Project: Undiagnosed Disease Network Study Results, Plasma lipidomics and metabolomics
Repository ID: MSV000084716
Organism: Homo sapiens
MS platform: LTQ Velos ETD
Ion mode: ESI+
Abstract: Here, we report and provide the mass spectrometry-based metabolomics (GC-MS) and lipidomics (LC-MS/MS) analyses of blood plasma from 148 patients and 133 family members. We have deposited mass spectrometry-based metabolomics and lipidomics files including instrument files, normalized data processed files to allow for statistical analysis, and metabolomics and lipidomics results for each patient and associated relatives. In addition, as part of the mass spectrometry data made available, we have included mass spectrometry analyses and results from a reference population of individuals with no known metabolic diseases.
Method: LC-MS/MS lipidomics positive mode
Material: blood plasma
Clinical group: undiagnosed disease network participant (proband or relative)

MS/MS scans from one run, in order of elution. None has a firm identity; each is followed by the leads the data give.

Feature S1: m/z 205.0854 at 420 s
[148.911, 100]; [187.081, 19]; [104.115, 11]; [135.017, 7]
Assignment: Ion formula probably C12H13O3+. A better scan would help confirm this. Some main peaks are unassigned, so the spectrum may be mixed.

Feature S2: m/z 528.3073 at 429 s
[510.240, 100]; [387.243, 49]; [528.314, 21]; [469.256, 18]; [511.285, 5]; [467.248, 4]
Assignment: Composition C27H47NO7P+; not identified further. A better scan would help confirm this. Some main peaks are unassigned, so the spectrum may be mixed.

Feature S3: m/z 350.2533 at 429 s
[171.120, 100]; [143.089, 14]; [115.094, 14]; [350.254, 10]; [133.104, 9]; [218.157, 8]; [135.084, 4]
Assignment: Tentative formulas, best first: C18H40NOS2+ (score 0.12, explains 79%).

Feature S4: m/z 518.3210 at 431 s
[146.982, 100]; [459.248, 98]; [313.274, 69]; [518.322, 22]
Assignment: A weak lead: LPC 16:0, C24H50NO7P, [M+Na]+. Confidence 0.64.
Peaks:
146.982: C2H5NaO4P+
313.274: C19H37O3+
459.248: C21H41NaO7P+ (loss of C3H9N)
518.322: C24H50NNaO7P+ (precursor)

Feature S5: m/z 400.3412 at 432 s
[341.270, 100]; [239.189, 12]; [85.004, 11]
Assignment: Composition C23H46NO4+; not identified further. A better scan would help confirm this.

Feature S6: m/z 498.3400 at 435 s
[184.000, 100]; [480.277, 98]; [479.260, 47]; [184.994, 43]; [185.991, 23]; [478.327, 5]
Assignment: Ion formula probably C27H48NO7+. A better scan would help confirm this. Some main peaks are unassigned, so the spectrum may be mixed.

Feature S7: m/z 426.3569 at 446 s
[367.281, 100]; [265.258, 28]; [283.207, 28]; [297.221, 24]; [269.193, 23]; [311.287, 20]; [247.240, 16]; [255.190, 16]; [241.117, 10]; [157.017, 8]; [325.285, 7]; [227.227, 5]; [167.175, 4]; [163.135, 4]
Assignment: Ion formula probably C25H48NO4+. Some main peaks are unassigned, so the spectrum may be mixed.

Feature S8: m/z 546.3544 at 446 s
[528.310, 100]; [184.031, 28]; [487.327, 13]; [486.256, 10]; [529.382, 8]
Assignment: Composition C28H53NO7P+; not identified further. A better scan would help confirm this. Some main peaks are unassigned, so the spectrum may be mixed.

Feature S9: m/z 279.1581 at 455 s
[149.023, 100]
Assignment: Tentatively Dibutyl phthalate, CCCCOC(=O)c1ccccc1C(=O)OCCCC or a related isomer (C16H22O4, [M+H]+). Class: Benzene and substituted derivatives. Confidence 0.52.
Ranked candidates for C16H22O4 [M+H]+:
Dibutyl phthalate, CCCCOC(=O)c1ccccc1C(=O)OCCCC 0.52
Diisobutyl phthalate, CC(C)COC(=O)c1ccccc1C(=O)OCC(C)C 0.07
MEHP, CCCCC(CC)COC(=O)c1ccccc1C(=O)O 0.05
none of these 0.36
Peaks:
149.023: C8H5O3+ (loss of C8H18O)

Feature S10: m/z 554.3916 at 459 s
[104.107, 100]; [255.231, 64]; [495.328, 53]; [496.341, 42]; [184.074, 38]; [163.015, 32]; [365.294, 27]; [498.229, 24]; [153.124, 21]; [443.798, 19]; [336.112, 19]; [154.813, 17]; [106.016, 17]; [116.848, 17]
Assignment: Ion formula probably C26H57N3O7P+. A better scan would help confirm this. Confidence 0.71.
Peaks:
104.107: C5H14NO+
163.015: C5H8O4P+
184.074: C5H15NO4P+
255.231: C16H31O2+
496.341: C24H51NO7P+ (loss of C2H6N2)

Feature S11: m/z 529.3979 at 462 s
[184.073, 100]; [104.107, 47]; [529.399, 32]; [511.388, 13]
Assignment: Tentative formulas, best first: C25H58N2O7P+ (score 0.25, explains 100%). Mass differences fit H2O to 511.388. Low-mass fragments fit 104.107 C5H14NO+.

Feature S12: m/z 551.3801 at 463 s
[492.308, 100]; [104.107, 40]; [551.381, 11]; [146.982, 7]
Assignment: Mass differences fit C3H9N to 492.308. Low-mass fragments fit 104.107 C5H14NO+.

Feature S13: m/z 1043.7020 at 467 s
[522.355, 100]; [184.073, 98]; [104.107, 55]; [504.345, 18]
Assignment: Composition C52H105N2O14P2+; not identified further. Class: Glycerophospholipids. Confidence 0.99.
Peaks:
104.107: C5H14NO+
184.073: C5H15NO4P+

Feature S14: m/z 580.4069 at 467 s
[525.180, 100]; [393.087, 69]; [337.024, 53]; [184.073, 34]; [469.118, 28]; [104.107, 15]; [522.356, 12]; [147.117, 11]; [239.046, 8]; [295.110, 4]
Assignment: Ion formula probably C28H59N3O7P+. A better scan would help confirm this. Some main peaks are unassigned, so the spectrum may be mixed.

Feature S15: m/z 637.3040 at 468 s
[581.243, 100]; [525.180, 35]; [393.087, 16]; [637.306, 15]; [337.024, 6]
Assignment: Ion formula probably C33H51O8P2+. This ion alone may not settle the call. Confidence 0.60.
Peaks:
337.024: C11H15O8P2+
393.087: C15H23O8P2+
525.180: C25H35O8P2+ (loss of C8H16)
581.243: C29H43O8P2+ (loss of C4H8)
637.306: C33H51O8P2+ (precursor)

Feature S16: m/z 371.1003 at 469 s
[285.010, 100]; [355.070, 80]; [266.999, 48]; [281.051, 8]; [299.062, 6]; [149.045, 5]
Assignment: Likely siloxane background ion. A better scan would help confirm this. Confidence 0.93.

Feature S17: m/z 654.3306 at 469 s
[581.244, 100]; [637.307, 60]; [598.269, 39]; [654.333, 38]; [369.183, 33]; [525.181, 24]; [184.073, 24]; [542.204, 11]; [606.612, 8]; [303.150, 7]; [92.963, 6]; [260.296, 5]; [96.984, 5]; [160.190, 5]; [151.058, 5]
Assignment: Ion formula probably C33H54NO8P2+. A better scan would help confirm this. Confidence 0.70.
Peaks:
184.073: C5H15NO4P+
369.183: C19H30O5P+
525.181: C25H35O8P2+ (loss of C8H19N)
542.204: C25H38NO8P2+ (loss of C8H16)
581.244: C29H43O8P2+ (loss of C4H11N)
598.269: C29H46NO8P2+ (loss of C4H8)
637.307: C33H51O8P2+ (loss of NH3)
654.333: C33H54NO8P2+ (precursor)

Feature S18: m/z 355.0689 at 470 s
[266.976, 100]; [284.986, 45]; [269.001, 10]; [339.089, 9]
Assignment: Likely siloxane background ion. A better scan would help confirm this. Confidence 0.93.

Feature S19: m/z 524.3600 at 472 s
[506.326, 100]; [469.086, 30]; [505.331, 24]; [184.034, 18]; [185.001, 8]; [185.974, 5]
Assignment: Ion formula probably C26H53NO7P+. The selected precursor is its M+2 isotope peak.

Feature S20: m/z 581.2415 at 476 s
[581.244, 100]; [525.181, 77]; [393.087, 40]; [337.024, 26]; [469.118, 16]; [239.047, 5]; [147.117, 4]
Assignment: Tentative formulas, best first: C29H43O8P2+ (score 0.13, explains 100%). Mass differences fit C4H8 to 525.181. Low-mass fragments fit 147.117 C11H15+.

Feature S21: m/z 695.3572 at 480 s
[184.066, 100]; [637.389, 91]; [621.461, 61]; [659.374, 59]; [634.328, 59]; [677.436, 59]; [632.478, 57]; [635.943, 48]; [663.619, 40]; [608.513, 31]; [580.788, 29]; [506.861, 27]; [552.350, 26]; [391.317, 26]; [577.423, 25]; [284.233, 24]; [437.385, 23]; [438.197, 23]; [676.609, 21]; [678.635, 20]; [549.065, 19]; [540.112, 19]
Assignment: Ion formula probably C35H57N2O8P2+. This ion alone may not settle the call. Some main peaks are unassigned, so the spectrum may be mixed.

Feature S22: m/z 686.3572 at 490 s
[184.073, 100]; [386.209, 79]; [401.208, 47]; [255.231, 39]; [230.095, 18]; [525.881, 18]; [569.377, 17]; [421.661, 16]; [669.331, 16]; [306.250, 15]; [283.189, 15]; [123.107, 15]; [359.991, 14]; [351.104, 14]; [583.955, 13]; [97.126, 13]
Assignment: Mass differences fit NH3 to 669.331.
